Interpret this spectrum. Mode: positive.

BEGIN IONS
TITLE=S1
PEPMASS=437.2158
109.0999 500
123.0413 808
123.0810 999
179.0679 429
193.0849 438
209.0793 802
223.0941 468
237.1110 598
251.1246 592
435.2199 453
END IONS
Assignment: Tentative composition C21H34NaO8+. This ion alone may not settle the call. Estimated probability 0.86. Elutes at 578 s.

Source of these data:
Mass spectrometer: maXis
Run type: blank
Method: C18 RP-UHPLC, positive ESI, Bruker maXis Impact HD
Study: feeding study
Tags: human, fecal, swab wash test
